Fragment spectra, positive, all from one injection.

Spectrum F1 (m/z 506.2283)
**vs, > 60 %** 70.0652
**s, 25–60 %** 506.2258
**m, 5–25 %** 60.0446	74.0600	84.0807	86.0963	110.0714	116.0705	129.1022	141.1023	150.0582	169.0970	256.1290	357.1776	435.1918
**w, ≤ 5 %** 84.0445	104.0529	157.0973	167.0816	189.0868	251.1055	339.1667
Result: Ion C20H36N5O8S+, likely [M+H]+ of C20H35N5O8S; structure open. RT 3.1 min.
Peak assignments: 506.2258 precursor; 435.1918 C17H31N4O7S+ (C3H5NO lost); 357.1776 C15H25N4O6+; 256.1290 C11H18N3O4+; 189.0868 C7H13N2O4+; 169.0970 C8H13N2O2+; 167.0816 C8H11N2O2+; 150.0582 C5H12NO2S+; 141.1023 C7H13N2O+; 129.1022 C6H13N2O+; 116.0705 C5H10NO2+; 110.0714 C5H8N3+; 86.0963 C5H12N+; 84.0807 C5H10N+; 84.0445 C4H6NO+; 74.0600 C3H8NO+; 70.0652 C4H8N+; 60.0446 C2H6NO+
Chance of each structure for C20H35N5O8S [M+H]+: CSCCC(NC(=O)C(NC(=O)C(CO)NC(=O)C1CCCN1C(=O)C(C)N)C(C)O)C(=O)O (in silico) 0.19; other 0.81

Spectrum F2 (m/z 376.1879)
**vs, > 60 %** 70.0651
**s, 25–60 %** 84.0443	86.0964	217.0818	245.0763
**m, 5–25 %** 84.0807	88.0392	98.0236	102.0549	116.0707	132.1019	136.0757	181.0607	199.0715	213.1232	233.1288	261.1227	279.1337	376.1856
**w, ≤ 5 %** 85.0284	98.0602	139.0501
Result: Best ion formula, uncertain: C19H26N3O5+. This scan alone may not settle the call. RT 3.2 min.
Peak assignments: 376.1856 precursor; 279.1337 C14H19N2O4+ (C5H7NO lost); 261.1227 C14H17N2O3+; 233.1288 C13H17N2O2+; 217.0818 C8H13N2O5+; 213.1232 C10H17N2O3+; 199.0715 C8H11N2O4+; 181.0607 C8H9N2O3+; 139.0501 C6H7N2O2+; 136.0757 C8H10NO+; 132.1019 C6H14NO2+; 116.0707 C5H10NO2+; 102.0549 C4H8NO2+; 98.0602 C5H8NO+; 98.0236 C4H4NO2+; 88.0392 C3H6NO2+; 86.0964 C5H12N+; 85.0284 C4H5O2+; 84.0807 C5H10N+; 84.0443 C4H6NO+; 70.0651 C4H8N+
Chance of each structure for C19H25N3O5 [M+H]+: Tyr-Pro-Pro, NC(Cc1ccc(O)cc1)C(=O)N1CCCC1C(=O)N1CCCC1C(=O)O 0.46; other 0.54

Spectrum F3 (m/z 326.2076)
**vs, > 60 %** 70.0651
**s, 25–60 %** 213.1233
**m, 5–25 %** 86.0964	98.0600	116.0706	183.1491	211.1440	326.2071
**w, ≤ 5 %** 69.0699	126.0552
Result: Tentatively Ile-Pro-Pro, CCC(C)C(N)C(=O)N1CCCC1C(=O)N1CCCC1C(=O)O or a related isomer (C16H27N3O4, [M+H]+). Class: Polypeptides. RT 3.2 min.
Peak assignments: 326.2071 precursor; 213.1233 C10H17N2O3+; 211.1440 C11H19N2O2+; 183.1491 C10H19N2O+; 116.0706 C5H10NO2+; 98.0600 C5H8NO+; 86.0964 C5H12N+; 70.0651 C4H8N+
Chance of each structure for C16H27N3O4 [M+H]+: Ile-Pro-Pro, CCC(C)C(N)C(=O)N1CCCC1C(=O)N1CCCC1C(=O)O 0.57; Leu-Pro-Pro, CC(C)CC(N)C(=O)N1CCCC1C(=O)N1CCCC1C(=O)O 0.13; other 0.30

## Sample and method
Source: Homo sapiens
MS platform: Q Exactive
This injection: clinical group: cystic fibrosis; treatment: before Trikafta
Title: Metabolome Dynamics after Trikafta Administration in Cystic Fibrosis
Keywords: Cystic fibrosis, TRIKAFTA
